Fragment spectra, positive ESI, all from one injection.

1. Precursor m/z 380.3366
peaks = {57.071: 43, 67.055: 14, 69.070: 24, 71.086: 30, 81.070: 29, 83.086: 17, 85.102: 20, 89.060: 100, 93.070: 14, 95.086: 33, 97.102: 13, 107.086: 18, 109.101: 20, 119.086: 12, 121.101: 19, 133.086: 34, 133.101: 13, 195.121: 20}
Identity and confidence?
Tentatively 3,6,9,12-Tetraoxatetracosan-1-ol, CCCCCCCCCCCCOCCOCCOCCOCCO or a related isomer (C20H42O5, [M+NH4]+). Retention 9.7 min.
Structure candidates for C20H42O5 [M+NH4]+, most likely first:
  53% 3,6,9,12-Tetraoxatetracosan-1-ol, CCCCCCCCCCCCOCCOCCOCCOCCO
  47% not listed

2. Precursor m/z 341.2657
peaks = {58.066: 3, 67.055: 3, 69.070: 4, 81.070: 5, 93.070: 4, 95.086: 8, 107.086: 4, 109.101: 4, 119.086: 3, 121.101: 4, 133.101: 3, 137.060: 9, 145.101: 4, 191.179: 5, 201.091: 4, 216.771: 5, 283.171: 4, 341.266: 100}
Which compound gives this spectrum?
Ion formula probably C18H38NaO4+. This ion alone may not settle the call. Retention 9.7 min.

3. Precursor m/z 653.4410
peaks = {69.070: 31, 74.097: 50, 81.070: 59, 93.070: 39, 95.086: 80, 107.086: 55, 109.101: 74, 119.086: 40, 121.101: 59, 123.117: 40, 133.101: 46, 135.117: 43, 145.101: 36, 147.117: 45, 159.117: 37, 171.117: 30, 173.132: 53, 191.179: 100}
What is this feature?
Ion formula probably C40H61O7+. This ion alone may not settle the call. Retention 9.7 min.

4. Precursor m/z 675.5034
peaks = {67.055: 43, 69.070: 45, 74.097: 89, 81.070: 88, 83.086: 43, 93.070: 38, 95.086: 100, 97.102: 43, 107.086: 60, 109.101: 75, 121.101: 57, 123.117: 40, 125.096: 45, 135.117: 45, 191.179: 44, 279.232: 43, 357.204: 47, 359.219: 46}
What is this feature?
By mass alone: 125.096 C8H13O+, 109.101 C8H13+, 107.086 C8H11+, 95.086 C7H11+, 83.086 C6H11+, 81.070 C6H9+, 74.097 C4H12N+, 69.070 C5H9+. No confident formula. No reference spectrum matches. Retention 9.7 min.

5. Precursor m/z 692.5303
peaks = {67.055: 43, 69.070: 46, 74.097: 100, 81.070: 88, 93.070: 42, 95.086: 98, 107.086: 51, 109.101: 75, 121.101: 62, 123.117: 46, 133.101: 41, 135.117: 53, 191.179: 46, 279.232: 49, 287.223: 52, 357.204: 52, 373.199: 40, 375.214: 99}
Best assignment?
By mass alone: 109.101 C8H13+, 107.086 C8H11+, 95.086 C7H11+, 93.070 C7H9+, 81.070 C6H9+, 69.070 C5H9+. No confident formula. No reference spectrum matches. Retention 9.7 min.

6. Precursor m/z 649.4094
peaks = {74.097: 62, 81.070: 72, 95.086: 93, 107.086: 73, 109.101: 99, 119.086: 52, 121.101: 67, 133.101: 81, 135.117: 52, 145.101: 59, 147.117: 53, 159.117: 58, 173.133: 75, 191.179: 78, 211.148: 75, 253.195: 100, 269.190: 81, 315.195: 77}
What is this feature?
By mass alone: 119.086 C9H11+, 109.101 C8H13+, 107.086 C8H11+, 95.086 C7H11+. No confident formula. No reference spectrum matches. Retention 9.7 min.

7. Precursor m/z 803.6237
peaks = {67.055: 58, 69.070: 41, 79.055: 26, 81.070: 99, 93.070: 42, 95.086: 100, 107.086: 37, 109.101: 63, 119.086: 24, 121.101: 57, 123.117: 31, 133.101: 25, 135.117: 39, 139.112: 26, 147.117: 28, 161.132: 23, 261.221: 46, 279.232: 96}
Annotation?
By mass alone: 139.112 C9H15O+, 119.086 C9H11+, 109.101 C8H13+, 107.086 C8H11+, 95.086 C7H11+, 93.070 C7H9+, 81.070 C6H9+, 79.055 C6H7+. No confident formula. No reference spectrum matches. Retention 9.7 min.

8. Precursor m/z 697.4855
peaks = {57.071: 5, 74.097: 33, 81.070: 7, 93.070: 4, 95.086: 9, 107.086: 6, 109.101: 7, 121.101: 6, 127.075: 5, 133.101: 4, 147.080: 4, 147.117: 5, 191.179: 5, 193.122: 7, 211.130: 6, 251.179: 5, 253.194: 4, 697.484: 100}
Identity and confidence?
Ion formula probably C37H70NaO10+. This ion alone may not settle the call. Retention 9.7 min.

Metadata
Source given for the study: environmental samples
Instrument: Q Exactive HF
Preparation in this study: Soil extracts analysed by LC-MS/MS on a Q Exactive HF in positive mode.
This injection: method: positive mode LC-MS/MS, Q Exactive HF; setting: forest; material: forest soil
Title: Tuebingen Forest Soil Meta-Metabolome
